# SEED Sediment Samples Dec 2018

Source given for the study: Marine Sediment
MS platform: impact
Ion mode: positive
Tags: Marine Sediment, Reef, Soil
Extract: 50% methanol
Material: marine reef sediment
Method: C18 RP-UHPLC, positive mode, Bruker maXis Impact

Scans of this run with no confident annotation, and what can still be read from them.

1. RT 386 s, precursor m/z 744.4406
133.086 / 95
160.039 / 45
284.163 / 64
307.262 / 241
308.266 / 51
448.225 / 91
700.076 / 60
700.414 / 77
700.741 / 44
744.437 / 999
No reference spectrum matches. No formula scored well. Small ions: 133.086 C6H13O3+. Commonly read as 133.086 (polyethylene glycol unit), though other structures fit.

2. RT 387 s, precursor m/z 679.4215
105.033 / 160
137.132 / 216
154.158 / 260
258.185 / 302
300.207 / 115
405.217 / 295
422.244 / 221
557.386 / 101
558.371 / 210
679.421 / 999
Assigned ions: 558.371 C40H48NO+, 422.244 C25H32N3O3+, 405.217 C25H29N2O3+, 258.185 C17H24NO+, 154.158 C10H20N+, 137.132 C10H17+. C42H55N4O4+; most likely C42H54N4O4 as [M+H]+. No structure assigned.

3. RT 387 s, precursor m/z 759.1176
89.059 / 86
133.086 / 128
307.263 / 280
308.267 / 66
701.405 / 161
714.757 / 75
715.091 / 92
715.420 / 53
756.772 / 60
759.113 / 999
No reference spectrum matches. No formula scored well. Small ions: 133.086 C6H13O3+, 89.059 C4H9O2+. Commonly read as 133.086 (polyethylene glycol unit), 89.059 (polyethylene glycol unit), though other structures fit.

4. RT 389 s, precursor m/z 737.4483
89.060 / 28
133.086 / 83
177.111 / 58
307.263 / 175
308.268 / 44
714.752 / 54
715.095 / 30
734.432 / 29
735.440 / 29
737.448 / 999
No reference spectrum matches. No formula scored well. Small ions: 133.086 C6H13O3+, 89.060 C4H9O2+. Commonly read as 133.086 (polyethylene glycol unit), 89.060 (polyethylene glycol unit), though other structures fit.

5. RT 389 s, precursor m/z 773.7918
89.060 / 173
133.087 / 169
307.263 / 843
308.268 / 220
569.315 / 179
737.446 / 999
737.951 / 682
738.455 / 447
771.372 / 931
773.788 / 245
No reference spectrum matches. No formula scored well. Small ions: 89.060 C4H9O2+. Commonly read as 89.060 (polyethylene glycol unit), though other structures fit.

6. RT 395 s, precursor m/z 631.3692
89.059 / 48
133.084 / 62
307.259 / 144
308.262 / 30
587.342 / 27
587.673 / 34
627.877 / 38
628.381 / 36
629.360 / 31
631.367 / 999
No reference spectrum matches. No formula scored well. Small ions: 89.059 C4H9O2+. Commonly read as 89.059 (polyethylene glycol unit), though other structures fit.

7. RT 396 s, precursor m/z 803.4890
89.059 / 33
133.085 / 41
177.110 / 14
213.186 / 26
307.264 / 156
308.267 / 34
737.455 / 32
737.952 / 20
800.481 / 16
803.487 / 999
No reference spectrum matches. No formula scored well. Small ions: 89.059 C4H9O2+. Commonly read as 89.059 (polyethylene glycol unit), though other structures fit.

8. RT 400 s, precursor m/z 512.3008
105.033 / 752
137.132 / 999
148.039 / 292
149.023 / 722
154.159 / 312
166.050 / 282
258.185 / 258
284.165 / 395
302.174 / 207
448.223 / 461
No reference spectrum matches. Tentative formulas, best first: C30H42NO6+ (score 0.79, explains 82%). Under C30H42NO6+: fragment formulas: 149.023 C8H5O3+, 137.132 C10H17+, 105.033 C7H5O+.

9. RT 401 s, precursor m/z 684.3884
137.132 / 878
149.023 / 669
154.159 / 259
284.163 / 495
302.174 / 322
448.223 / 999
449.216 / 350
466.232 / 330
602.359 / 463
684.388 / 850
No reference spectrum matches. No formula scored well. Small ions: 154.159 C10H20N+, 137.132 C10H17+.

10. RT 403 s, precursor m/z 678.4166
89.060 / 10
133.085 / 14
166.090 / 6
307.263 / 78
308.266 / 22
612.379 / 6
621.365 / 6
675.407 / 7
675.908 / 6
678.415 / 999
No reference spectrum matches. No formula scored well. Small ions: 89.060 C4H9O2+.

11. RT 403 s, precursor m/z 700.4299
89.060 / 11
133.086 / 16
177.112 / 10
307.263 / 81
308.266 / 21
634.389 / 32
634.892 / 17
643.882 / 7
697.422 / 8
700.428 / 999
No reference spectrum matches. No formula scored well. Small ions: 133.086 C6H13O3+, 89.060 C4H9O2+. Commonly read as 133.086 (polyethylene glycol unit), though other structures fit.

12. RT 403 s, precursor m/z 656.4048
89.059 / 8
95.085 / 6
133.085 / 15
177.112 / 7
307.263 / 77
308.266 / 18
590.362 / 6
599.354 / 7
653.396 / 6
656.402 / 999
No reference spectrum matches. No formula scored well. Small ions: 133.085 C6H13O3+, 89.059 C4H9O2+. Commonly read as 133.085 (polyethylene glycol unit), though other structures fit.

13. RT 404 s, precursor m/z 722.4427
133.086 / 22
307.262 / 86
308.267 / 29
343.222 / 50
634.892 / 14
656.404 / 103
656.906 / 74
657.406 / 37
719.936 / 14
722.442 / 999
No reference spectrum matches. No formula scored well. Small ions: 133.086 C6H13O3+. Commonly read as 133.086 (polyethylene glycol unit), though other structures fit.

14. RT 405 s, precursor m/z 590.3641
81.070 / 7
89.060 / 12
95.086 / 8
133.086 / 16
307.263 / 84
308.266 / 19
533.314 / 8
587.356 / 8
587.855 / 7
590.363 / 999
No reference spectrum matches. No formula scored well. Small ions: 133.086 C6H13O3+, 95.086 C7H11+, 89.060 C4H9O2+, 81.070 C6H9+. Commonly read as 133.086 (polyethylene glycol unit), though other structures fit.

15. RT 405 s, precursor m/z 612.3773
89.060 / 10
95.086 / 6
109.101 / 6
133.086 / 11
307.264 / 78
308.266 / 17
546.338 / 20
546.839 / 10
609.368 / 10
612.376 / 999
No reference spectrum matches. No formula scored well. Small ions: 133.086 C6H13O3+, 109.101 C8H13+, 95.086 C7H11+, 89.060 C4H9O2+.

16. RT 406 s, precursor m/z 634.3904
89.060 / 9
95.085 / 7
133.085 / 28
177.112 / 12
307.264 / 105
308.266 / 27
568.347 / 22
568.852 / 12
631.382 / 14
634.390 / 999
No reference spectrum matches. No formula scored well. Small ions: 95.085 C7H11+, 89.060 C4H9O2+.

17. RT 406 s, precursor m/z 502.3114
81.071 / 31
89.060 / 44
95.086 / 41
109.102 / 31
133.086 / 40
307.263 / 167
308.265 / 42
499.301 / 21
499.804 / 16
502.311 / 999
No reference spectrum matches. No formula scored well. Small ions: 133.086 C6H13O3+, 109.102 C8H13+, 95.086 C7H11+, 89.060 C4H9O2+. Commonly read as 133.086 (polyethylene glycol unit), 89.060 (polyethylene glycol unit), though other structures fit.

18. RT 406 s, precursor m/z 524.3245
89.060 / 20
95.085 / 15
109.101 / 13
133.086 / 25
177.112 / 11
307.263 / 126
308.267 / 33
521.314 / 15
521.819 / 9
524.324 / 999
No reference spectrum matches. No formula scored well. Small ions: 109.101 C8H13+, 95.085 C7H11+, 89.060 C4H9O2+. Commonly read as 89.060 (polyethylene glycol unit), though other structures fit.

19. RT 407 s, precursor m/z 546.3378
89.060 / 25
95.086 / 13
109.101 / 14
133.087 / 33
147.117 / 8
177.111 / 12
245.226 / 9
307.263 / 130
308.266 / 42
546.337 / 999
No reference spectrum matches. No formula scored well. Small ions: 147.117 C11H15+, 109.101 C8H13+, 89.060 C4H9O2+. Commonly read as 89.060 (polyethylene glycol unit), though other structures fit.

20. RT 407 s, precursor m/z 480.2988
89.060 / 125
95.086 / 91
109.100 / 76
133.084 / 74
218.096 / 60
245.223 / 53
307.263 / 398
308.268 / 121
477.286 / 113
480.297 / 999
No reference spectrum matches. No formula scored well. Small ions: 95.086 C7H11+, 89.060 C4H9O2+. Commonly read as 89.060 (polyethylene glycol unit), though other structures fit.

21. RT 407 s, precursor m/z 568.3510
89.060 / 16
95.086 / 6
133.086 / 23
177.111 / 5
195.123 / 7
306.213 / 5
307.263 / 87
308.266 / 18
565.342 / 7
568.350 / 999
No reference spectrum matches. No formula scored well. Small ions: 133.086 C6H13O3+, 95.086 C7H11+, 89.060 C4H9O2+. Commonly read as 133.086 (polyethylene glycol unit), 89.060 (polyethylene glycol unit), though other structures fit.

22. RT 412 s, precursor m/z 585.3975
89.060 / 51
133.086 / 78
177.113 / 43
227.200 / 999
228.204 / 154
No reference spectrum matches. No formula scored well. Small ions: 133.086 C6H13O3+, 89.060 C4H9O2+.

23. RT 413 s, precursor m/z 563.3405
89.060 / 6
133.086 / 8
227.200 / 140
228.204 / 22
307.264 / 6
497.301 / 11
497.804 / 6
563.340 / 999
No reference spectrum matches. Tentative formulas, best first: C26H52NaO11+ (score 0.30, explains 65%). Small ions: 133.086 C6H13O3+.

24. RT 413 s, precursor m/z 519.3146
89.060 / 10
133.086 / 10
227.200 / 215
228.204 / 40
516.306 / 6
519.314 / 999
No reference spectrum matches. Tentative formulas, best first: C24H48NaO10+ (score 0.17, explains 70%).

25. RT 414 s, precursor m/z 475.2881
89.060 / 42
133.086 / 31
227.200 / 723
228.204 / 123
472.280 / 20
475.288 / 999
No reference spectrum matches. Tentative formulas, best first: C28H43O4S+ (score 0.24, explains 64%). Small ions: 89.060 C4H9O2+.

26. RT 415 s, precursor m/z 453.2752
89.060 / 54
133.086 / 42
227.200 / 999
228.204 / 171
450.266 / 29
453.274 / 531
Tentatively Repaglinide, CCOc1cc(CC(=O)NC(CC(C)C)c2ccccc2N2CCCCC2)ccc1C(=O)O (C27H36N2O4, [M+H]+). A better scan would help confirm this.
Possible structures for C27H36N2O4 [M+H]+ (probability): 56% Repaglinide, CCOc1cc(CC(=O)NC(CC(C)C)c2ccccc2N2CCCCC2)ccc1C(=O)O; 44% something else

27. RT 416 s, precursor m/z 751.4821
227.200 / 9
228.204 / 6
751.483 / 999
Tentatively CCCCCCCCCCCC(=O)OCCOCCOCCOCCOCCOCCOCCOCCOCCOCCOCCOCCO or a related isomer (C36H72O14, [M+Na]+).
Possible structures for C36H72O14 [M+Na]+ (probability): 58% CCCCCCCCCCCC(=O)OCCOCCOCCOCCOCCOCCOCCOCCOCCOCCOCCOCCO; 42% something else

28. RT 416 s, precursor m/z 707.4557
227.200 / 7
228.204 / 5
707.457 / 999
Likely CCCCCCCCCCCC(=O)OCCOCCOCCOCCOCCOCCOCCOCCOCCOCCOCCO or a close isomer (C34H68O13, [M+Na]+).
Possible structures for C34H68O13 [M+Na]+ (probability): 70% CCCCCCCCCCCC(=O)OCCOCCOCCOCCOCCOCCOCCOCCOCCOCCOCCO; 30% something else

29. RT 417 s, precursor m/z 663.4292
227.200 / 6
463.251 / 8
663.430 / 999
Tentatively CCCCCCCCCCCC(=O)OCCOCCOCCOCCOCCOCCOCCOCCOCCOCCO or a related isomer (C32H64O12, [M+Na]+). A better scan would help confirm this.
Possible structures for C32H64O12 [M+Na]+ (probability): 57% CCCCCCCCCCCC(=O)OCCOCCOCCOCCOCCOCCOCCOCCOCCOCCO; 43% something else

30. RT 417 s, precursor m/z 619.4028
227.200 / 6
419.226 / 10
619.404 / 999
Peaks explained: 419.226 C18H36NaO9+, 227.200 C14H27O2+. C30H60NaO11+; most likely C30H60O11 as [M+Na]+. No structure assigned.
Possible structures for C30H60O11 [M+Na]+ (probability): 39% CCCCCCCCCCCC(=O)OCCOCCOCCOCCOCCOCCOCCOCCOCCO; 61% something else

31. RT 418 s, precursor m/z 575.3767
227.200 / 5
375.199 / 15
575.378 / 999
Ion formula probably C28H56NaO10+. A better scan would help confirm this.
Possible structures for C28H56O10 [M+Na]+ (probability): 24% CCCCCCCCCCCC(=O)OCCOCCOCCOCCOCCOCCOCCOCCO; 76% something else

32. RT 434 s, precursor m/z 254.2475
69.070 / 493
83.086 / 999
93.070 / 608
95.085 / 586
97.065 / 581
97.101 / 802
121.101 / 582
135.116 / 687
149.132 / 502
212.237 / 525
Assigned ions: 97.101 C7H13+, 83.086 C6H11+. C16H32NO+; most likely C16H31NO as [M+H]+. No structure assigned. Likely class: Fatty Acyls.

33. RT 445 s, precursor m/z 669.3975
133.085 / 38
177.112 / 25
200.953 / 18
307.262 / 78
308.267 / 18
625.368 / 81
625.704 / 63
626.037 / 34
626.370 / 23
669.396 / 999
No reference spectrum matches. No formula scored well.

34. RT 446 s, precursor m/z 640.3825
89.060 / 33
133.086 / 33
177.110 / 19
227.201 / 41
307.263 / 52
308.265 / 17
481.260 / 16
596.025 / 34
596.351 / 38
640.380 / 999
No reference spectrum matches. No formula scored well. Small ions: 133.086 C6H13O3+, 89.060 C4H9O2+. Commonly read as 133.086 (polyethylene glycol unit), 89.060 (polyethylene glycol unit), though other structures fit.
